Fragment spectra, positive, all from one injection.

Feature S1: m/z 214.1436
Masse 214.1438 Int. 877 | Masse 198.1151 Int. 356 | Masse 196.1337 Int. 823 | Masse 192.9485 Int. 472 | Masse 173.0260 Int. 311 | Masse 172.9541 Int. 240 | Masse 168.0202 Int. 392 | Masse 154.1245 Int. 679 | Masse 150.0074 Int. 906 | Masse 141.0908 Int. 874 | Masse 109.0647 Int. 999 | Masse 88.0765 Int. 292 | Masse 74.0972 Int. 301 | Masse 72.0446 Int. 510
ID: C11H20NO3+; most likely C11H19NO3 as [M+H]+. No structure assigned. Observed at 80 s.
Peak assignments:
- 72.0446 = C3H6NO+
- 74.0972 = C4H12N+
- 88.0765 = C4H10NO+
- 109.0647 = C7H9O+
- 141.0908 = C8H13O2+ (C3H7NO lost)
- 196.1337 = C11H18NO2+ (H2O lost)
- 214.1438 = C11H20NO3+ precursor

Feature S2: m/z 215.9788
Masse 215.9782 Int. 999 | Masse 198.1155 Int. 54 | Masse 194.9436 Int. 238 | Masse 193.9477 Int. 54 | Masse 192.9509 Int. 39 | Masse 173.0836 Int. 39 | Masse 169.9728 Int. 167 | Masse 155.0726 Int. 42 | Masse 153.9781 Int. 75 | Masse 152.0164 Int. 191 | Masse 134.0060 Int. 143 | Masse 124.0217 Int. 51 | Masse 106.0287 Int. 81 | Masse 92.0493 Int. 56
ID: The ion is C7H6NO3S2+. Observed at 103 s.
Peak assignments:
- 92.0493 = C6H6N+
- 106.0287 = C6H4NO+
- 124.0217 = C6H6NS+ (CO3S lost)
- 134.0060 = C7H4NS+ (H2O3S lost)
- 152.0164 = C7H6NOS+ (O2S lost)
- 153.9781 = C6H4NS2+ (CH2O3 lost)
- 169.9728 = C6H4NOS2+ (CH2O2 lost)
- 215.9782 = C7H6NO3S2+ precursor

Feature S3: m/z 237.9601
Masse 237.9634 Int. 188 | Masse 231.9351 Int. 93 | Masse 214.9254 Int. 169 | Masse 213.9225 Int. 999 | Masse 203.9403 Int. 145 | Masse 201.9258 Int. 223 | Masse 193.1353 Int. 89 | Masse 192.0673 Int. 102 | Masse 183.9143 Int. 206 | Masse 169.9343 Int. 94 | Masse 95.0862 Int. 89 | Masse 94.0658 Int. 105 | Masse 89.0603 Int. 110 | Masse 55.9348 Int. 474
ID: The ion is C7H5NNaO3S2+. Another ion of the same compound would help confirm this. Much of the strong signal is not assigned to this ion. Observed at 104 s.

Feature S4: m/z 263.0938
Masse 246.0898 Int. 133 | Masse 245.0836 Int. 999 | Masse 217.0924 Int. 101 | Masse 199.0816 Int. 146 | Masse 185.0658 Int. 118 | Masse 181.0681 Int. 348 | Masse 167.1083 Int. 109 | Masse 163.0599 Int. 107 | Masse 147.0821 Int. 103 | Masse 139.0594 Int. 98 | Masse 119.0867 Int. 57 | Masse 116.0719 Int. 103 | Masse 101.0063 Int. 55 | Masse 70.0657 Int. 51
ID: Losses from the precursor: H2O to 245.0836. Fragments with one fitting formula: 119.0867 C9H11+, 70.0657 C4H8N+. No confident formula. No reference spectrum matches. Observed at 118 s.

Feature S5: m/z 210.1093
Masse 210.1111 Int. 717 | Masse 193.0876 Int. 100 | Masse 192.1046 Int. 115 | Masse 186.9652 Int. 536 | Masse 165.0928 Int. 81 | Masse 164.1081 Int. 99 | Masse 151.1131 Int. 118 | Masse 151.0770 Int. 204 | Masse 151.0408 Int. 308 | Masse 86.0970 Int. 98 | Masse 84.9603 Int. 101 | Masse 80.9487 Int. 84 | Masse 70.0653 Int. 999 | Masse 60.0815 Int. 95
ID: Tentative composition C9H17NNaO3+. Another ion of the same compound would help confirm this. Observed at 122 s.

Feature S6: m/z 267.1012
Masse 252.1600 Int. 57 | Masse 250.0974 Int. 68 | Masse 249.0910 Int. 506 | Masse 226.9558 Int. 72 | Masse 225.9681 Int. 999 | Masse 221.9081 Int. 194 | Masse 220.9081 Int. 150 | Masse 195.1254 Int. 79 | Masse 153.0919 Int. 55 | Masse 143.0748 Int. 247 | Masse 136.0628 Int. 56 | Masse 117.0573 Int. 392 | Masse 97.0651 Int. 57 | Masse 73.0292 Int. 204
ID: Losses from the precursor: H2O to 249.0910. Fragments with one fitting formula: 153.0919 C9H13O2+, 73.0292 C3H5O2+. No confident formula. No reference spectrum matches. Observed at 124 s.

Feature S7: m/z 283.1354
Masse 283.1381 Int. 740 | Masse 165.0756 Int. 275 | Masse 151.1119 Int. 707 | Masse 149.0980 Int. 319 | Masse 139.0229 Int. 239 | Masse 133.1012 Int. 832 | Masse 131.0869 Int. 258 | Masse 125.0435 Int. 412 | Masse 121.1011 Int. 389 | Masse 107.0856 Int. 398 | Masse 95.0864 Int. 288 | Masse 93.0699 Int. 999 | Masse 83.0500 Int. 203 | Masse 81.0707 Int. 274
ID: Fragments with one fitting formula: 133.1012 C10H13+, 121.1011 C9H13+, 107.0856 C8H11+, 95.0864 C7H11+, 93.0699 C7H9+, 83.0500 C5H7O+, 81.0707 C6H9+. No confident formula. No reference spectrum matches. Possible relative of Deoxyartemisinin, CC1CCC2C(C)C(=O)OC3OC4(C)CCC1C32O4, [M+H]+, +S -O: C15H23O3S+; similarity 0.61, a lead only. Observed at 150 s.

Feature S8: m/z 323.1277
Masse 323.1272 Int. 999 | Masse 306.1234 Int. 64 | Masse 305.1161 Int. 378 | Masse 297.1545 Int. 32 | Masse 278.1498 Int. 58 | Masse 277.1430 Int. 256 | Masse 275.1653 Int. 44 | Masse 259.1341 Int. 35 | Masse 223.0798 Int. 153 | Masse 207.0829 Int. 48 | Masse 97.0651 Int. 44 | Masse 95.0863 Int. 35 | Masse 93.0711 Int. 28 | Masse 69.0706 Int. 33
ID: Tentative composition C20H19O4+. Another ion of the same compound would help confirm this. Observed at 150 s.

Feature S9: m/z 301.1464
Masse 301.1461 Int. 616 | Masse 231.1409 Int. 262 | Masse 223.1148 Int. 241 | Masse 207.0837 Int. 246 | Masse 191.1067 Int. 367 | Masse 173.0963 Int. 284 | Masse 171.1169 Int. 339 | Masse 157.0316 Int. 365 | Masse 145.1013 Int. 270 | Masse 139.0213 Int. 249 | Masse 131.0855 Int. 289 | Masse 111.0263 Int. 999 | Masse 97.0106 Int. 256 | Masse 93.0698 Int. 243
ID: Fragments with one fitting formula: 171.1169 C13H15+, 145.1013 C11H13+, 131.0855 C10H11+, 93.0698 C7H9+. No confident formula. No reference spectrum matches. Observed at 164 s.

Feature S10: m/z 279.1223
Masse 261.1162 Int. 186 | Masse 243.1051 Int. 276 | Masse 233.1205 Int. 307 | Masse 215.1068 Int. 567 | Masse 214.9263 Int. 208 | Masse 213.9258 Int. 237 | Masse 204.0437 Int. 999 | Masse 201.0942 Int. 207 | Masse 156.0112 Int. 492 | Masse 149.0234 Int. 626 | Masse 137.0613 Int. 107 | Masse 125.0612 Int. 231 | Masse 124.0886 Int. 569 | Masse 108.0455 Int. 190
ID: Losses from the precursor: CH2O2 + H2O to 215.1068. Fragments with one fitting formula: 108.0455 C6H6NO+. No confident formula. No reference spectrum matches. Observed at 165 s.

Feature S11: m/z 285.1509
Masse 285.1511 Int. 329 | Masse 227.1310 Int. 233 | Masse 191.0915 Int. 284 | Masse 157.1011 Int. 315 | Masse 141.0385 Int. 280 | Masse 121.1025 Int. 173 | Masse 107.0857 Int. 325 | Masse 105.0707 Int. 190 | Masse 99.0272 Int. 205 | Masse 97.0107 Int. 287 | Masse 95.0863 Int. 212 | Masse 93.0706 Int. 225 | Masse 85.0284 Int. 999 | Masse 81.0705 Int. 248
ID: Fragments with one fitting formula: 107.0857 C8H11+, 105.0707 C8H9+, 95.0863 C7H11+, 93.0706 C7H9+, 85.0284 C4H5O2+, 81.0705 C6H9+. No confident formula. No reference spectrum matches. Observed at 167 s.

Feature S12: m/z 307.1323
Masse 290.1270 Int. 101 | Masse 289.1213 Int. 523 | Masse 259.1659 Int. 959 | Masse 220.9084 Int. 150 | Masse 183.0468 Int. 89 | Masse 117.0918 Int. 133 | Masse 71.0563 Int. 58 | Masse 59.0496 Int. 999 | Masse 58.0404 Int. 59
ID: Losses from the precursor: H2O to 289.1213. Candidate ion formulas, none certain: C12H23N2O5S+ (79% of fragment height). Top candidate: [M+H]+ of C12H22N2O5S. Assuming C12H23N2O5S+: assigned ions: 289.1213 C12H21N2O4S+, 259.1659 C12H23N2O4+, 183.0468 C9H11O2S+, 117.0918 C6H13O2+, 59.0496 C3H7O+. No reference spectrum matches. Observed at 171 s.

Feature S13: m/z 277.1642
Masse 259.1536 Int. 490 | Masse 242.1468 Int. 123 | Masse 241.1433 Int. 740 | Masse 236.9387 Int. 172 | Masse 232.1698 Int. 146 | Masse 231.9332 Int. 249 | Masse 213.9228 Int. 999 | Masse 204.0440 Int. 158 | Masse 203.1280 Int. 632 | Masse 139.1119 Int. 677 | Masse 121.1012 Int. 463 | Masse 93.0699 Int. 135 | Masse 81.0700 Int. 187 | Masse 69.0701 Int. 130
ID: Tentative composition C13H25O6+. Observed at 175 s.
Peak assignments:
- 69.0701 = C5H9+
- 81.0700 = C6H9+
- 93.0699 = C7H9+
- 121.1012 = C9H13+
- 139.1119 = C9H15O+
- 203.1280 = C10H19O4+ (C3H6O2 lost)
- 241.1433 = C13H21O4+ (2 H2O lost)
- 259.1536 = C13H23O5+ (H2O lost)

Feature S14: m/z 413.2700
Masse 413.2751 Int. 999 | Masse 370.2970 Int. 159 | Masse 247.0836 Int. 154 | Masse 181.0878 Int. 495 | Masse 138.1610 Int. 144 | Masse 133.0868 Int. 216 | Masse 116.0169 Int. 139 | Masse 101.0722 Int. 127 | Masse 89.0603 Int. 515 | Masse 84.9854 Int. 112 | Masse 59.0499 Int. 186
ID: Fragments with one fitting formula: 89.0603 C4H9O2+, 59.0499 C3H7O+. No confident formula. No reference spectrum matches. Observed at 183 s.

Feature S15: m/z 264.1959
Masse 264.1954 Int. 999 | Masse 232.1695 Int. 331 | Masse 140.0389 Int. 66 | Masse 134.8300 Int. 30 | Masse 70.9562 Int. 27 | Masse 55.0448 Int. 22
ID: C16H26NO2+; most likely C16H25NO2 as [M+H]+. No structure assigned. Observed at 186 s.
Peak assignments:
- 232.1695 = C15H22NO+ (CH4O lost)
- 264.1954 = C16H26NO2+ precursor

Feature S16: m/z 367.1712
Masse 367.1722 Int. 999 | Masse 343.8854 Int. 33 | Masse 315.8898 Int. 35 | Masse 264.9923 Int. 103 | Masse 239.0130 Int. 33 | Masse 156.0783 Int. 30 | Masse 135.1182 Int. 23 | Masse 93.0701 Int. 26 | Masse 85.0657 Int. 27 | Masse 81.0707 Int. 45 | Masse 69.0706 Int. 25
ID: Fragments with one fitting formula: 93.0701 C7H9+, 85.0657 C5H9O+, 81.0707 C6H9+, 69.0706 C5H9+. No confident formula. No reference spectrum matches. Observed at 191 s.

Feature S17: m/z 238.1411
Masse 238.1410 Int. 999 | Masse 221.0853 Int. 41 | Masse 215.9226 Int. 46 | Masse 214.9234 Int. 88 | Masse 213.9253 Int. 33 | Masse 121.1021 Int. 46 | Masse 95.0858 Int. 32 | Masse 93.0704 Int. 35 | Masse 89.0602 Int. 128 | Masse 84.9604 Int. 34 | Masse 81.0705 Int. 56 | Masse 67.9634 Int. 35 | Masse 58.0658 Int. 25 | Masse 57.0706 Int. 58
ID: C11H21NNaO3+; most likely C11H21NO3 as [M+Na]+. No structure assigned. Another ion of the same compound would help confirm this. Observed at 194 s.
Peak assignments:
- 57.0706 = C4H9+
- 58.0658 = C3H8N+
- 81.0705 = C6H9+
- 93.0704 = C7H9+
- 95.0858 = C7H11+
- 121.1021 = C9H13+
- 238.1410 = C11H21NNaO3+ precursor

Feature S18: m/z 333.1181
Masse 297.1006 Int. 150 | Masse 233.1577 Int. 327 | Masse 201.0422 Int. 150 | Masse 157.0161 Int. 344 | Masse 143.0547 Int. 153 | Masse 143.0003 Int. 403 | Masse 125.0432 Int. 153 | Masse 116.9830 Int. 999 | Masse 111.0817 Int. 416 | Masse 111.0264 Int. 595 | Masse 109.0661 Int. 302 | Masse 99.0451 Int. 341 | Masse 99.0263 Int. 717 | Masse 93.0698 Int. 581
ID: Tentative composition C14H21O9+. Observed at 194 s.

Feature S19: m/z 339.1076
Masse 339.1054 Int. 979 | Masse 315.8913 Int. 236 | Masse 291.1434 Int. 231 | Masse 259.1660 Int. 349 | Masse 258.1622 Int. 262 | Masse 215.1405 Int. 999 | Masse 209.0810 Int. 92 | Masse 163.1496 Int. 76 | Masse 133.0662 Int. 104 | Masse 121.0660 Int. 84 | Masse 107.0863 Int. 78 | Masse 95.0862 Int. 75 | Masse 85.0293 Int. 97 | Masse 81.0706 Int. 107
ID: Fragments with one fitting formula: 121.0660 C8H9O+, 107.0863 C8H11+, 95.0862 C7H11+, 85.0293 C4H5O2+, 81.0706 C6H9+. No confident formula. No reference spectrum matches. Observed at 207 s.

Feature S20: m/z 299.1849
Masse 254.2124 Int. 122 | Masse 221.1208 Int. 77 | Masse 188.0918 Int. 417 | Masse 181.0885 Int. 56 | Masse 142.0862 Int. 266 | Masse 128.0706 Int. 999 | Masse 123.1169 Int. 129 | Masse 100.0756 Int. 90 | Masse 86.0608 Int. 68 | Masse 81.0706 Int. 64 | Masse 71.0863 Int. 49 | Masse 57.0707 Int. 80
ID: Fragments with one fitting formula: 123.1169 C9H15+, 86.0608 C4H8NO+, 81.0706 C6H9+, 57.0707 C4H9+. No confident formula. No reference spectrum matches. Observed at 211 s.

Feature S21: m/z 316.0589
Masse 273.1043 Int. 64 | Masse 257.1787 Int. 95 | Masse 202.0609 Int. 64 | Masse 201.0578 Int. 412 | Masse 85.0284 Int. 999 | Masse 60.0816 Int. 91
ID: Fragments with one fitting formula: 85.0284 C4H5O2+, 60.0816 C3H10N+. Candidate ion formulas, none certain: C11H14N3O6S+ (60% of fragment height). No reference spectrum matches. Observed at 233 s.

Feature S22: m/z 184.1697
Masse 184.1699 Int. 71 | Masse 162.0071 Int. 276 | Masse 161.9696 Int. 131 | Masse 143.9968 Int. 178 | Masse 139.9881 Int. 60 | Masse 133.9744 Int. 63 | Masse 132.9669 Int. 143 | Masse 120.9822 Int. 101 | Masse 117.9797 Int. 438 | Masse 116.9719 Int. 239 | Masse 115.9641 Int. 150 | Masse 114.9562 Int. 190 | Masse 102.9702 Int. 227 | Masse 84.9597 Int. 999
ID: Tentative composition C11H22NO+. May be an in-source fragment. Much of the strong signal is not assigned to this ion. Observed at 236 s.

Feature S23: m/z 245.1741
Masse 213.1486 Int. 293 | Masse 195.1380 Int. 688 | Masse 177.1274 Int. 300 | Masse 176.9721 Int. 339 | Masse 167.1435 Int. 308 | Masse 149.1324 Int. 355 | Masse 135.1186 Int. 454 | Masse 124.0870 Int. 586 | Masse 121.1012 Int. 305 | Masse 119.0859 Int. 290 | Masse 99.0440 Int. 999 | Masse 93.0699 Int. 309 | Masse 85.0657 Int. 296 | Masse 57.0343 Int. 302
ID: C13H25O4+; most likely C13H24O4 as [M+H]+. No structure assigned. Observed at 244 s.
Peak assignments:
- 57.0343 = C3H5O+
- 85.0657 = C5H9O+
- 93.0699 = C7H9+
- 99.0440 = C5H7O2+
- 119.0859 = C9H11+
- 121.1012 = C9H13+
- 149.1324 = C11H17+ (C2H8O4 lost)
- 167.1435 = C11H19O+ (C2H6O3 lost)
- 177.1274 = C12H17O+ (CH8O3 lost)
- 195.1380 = C12H19O2+ (CH6O2 lost)
- 213.1486 = C12H21O3+ (CH4O lost)
Structure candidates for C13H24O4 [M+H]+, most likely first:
- 0.25 12-methoxy-12-oxododecanoic acid, COC(=O)CCCCCCCCCCC(=O)O
- 0.75 none of these

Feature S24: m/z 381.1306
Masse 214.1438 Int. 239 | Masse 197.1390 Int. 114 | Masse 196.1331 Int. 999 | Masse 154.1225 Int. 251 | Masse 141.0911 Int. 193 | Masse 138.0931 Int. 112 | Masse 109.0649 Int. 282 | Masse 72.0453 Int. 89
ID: Tentative composition C18H25N2O3S2+. Observed at 248 s.
Peak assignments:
- 72.0453 = C3H6NO+
- 109.0649 = C7H9O+
- 141.0911 = C8H13O2+
- 154.1225 = C9H16NO+
- 196.1331 = C11H18NO2+
- 214.1438 = C11H20NO3+

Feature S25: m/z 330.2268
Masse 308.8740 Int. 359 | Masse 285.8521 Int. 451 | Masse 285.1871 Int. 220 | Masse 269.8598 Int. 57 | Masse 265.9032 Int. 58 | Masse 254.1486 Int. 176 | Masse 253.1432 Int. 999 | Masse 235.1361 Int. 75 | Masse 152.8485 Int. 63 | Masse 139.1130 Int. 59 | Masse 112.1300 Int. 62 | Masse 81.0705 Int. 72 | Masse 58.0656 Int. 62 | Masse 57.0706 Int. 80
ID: Tentative composition C17H32NO5+. Much of the strong signal is not assigned to this ion. Observed at 251 s.

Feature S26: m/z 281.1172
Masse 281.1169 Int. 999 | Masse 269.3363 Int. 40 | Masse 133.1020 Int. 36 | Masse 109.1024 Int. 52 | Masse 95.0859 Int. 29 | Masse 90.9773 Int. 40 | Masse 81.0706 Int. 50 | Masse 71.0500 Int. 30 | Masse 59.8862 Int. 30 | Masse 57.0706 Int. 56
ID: Tentative composition C18H17O3+. Observed at 253 s.
Peak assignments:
- 57.0706 = C4H9+
- 71.0500 = C4H7O+
- 81.0706 = C6H9+
- 95.0859 = C7H11+
- 133.1020 = C10H13+
- 281.1169 = C18H17O3+ precursor

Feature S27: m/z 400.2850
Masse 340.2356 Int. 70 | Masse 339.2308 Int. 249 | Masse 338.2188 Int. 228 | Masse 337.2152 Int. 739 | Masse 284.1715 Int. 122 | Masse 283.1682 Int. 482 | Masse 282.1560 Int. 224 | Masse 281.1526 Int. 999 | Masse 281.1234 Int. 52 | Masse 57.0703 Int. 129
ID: C25H38NO3+; most likely C25H34O3 as [M+NH4]+. No structure assigned. Observed at 259 s.
Peak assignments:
- 57.0703 = C4H9+
- 283.1682 = C19H23O2+
- 337.2152 = C23H29O2+ (C2H9NO lost)
- 339.2308 = C23H31O2+ (C2H7NO lost)

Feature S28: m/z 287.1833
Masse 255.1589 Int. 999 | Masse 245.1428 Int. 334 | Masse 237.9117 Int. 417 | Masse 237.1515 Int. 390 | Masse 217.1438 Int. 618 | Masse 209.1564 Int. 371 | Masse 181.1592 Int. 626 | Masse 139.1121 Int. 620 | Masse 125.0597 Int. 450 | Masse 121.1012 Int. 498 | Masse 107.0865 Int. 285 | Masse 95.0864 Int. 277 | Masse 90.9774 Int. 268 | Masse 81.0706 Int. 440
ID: Fragments with one fitting formula: 121.1012 C9H13+, 107.0865 C8H11+, 95.0864 C7H11+, 81.0706 C6H9+. Candidate ion formulas, none certain: C15H27O5+ (65% of fragment height). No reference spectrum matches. Observed at 262 s.

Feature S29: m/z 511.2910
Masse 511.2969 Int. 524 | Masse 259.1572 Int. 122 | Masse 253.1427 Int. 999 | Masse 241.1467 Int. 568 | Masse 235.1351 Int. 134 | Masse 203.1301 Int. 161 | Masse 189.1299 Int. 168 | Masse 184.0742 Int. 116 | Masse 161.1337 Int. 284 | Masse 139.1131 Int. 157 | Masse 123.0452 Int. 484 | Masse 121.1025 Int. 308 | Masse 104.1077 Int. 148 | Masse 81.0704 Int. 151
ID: Fragments with one fitting formula: 104.1077 C5H14NO+, 81.0704 C6H9+. No confident formula. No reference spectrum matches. Observed at 269 s.

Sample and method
Species: Homo sapiens
Mass spectrometer: Q Exactive
Preparation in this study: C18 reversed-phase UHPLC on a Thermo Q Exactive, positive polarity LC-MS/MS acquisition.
Material: blood plasma
Method: C18 RP-UHPLC, positive mode, Q Exactive
Title: ONR HumanStudy
Accession: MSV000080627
